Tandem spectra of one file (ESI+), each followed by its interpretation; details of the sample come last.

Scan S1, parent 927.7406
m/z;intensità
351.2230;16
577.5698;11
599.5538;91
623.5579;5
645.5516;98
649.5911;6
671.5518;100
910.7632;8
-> Ion formula C59H100NaO6+; adduct and structure open. This scan alone may not settle the call. Retention time: 66.8 min.

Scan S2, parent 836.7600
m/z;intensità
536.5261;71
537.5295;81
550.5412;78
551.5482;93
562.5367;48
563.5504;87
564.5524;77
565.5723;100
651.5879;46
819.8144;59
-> Best ion formula, uncertain: C52H100NO6+. The selected precursor is its M+2 isotope peak. Retention time: 66.9 min.

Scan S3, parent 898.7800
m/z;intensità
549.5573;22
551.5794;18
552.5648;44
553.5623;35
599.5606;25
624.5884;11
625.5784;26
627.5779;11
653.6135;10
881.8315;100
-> Best ion formula, uncertain: C57H104NO6+. This scan alone may not settle the call. Retention time: 66.9 min.

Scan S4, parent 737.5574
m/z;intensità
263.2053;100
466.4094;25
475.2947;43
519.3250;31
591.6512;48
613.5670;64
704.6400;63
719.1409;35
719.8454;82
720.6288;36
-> Best ion formula, uncertain: C42H78N2O6P+. This scan alone may not settle the call. Much of the strong signal is not assigned to this ion. Retention time: 67.0 min.

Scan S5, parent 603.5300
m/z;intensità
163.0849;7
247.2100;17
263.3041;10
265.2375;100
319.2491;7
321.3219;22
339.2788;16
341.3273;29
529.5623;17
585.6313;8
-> Ion formula C39H71O4+; adduct and structure open. This scan alone may not settle the call. Much of the strong signal is not assigned to this ion. Retention time: 67.0 min.

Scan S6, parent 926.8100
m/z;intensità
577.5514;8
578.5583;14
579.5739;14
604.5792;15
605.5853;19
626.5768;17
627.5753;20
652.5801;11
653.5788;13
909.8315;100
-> Best ion formula, uncertain: C59H108NO6+. This scan alone may not settle the call. Retention time: 67.1 min.

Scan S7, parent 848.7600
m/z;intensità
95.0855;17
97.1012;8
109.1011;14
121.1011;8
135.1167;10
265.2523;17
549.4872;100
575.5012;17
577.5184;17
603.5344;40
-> Best ion formula, uncertain: C53H100NO6+. Retention time: 67.1 min.

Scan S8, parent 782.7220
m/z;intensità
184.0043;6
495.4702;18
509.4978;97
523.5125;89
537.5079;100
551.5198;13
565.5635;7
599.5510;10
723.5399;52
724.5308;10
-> Ion formula C48H96NO6+; adduct and structure open. This scan alone may not settle the call. Retention time: 67.2 min.

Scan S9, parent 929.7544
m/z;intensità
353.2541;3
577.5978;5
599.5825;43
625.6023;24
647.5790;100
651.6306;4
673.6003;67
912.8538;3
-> Ion formula C59H102NaO6+; adduct and structure open. This scan alone may not settle the call. Retention time: 67.2 min.

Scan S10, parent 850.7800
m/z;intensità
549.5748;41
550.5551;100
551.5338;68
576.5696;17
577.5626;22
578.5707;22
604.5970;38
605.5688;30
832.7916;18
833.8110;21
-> Best ion formula, uncertain: C53H102NO6+. The selected precursor is its M+2 isotope peak. Retention time: 67.3 min.

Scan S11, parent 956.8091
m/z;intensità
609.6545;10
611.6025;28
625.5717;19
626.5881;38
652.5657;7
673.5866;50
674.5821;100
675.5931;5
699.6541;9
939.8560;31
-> Best ion formula, uncertain: C63H106NO5+. This scan alone may not settle the call. Estimated probability 0.68. Retention time: 67.3 min.
Peak formulas, by exact mass: 674.5821 = C43H78O5+• | 652.5657 = C43H74NO3+ | 626.5881 = C42H76NO2+ | 625.5717 = C46H73+ | 611.6025 = C42H77NO+• | 609.6545 = C41H85O2+

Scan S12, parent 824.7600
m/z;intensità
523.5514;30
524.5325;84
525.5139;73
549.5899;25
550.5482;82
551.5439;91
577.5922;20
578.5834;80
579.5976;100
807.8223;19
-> Ion formula C51H100NO6+; adduct and structure open. The selected precursor is its M+2 isotope peak. Retention time: 67.5 min.

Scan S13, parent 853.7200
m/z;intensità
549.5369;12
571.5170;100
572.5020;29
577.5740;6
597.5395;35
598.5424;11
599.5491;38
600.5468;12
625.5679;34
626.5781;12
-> Ion formula C53H98NaO6+; adduct and structure open. This scan alone may not settle the call. Retention time: 67.5 min.

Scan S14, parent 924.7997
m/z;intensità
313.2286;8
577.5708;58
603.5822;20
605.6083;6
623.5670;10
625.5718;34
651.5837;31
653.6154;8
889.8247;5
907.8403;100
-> Ion formula C59H106NO6+; adduct and structure open. This scan alone may not settle the call. Retention time: 67.6 min.

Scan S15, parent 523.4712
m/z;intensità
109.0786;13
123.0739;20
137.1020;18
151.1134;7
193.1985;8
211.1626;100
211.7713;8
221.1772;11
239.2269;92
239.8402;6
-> Ion formula C33H63O4+; adduct and structure open. This scan alone may not settle the call. Much of the strong signal is not assigned to this ion. Retention time: 67.7 min.

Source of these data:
Organism: Homo sapiens
MS platform: LTQ Orbitrap Velos
Study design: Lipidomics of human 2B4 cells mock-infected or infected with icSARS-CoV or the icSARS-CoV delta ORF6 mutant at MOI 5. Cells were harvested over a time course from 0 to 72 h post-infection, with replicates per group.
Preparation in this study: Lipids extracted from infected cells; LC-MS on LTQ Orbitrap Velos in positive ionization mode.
Treatment: icSARS-CoV infection
Dose: MOI 5
Strain: 2B4
Material: cells
Method: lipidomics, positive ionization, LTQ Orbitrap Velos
Time: 48 h post-infection
Title: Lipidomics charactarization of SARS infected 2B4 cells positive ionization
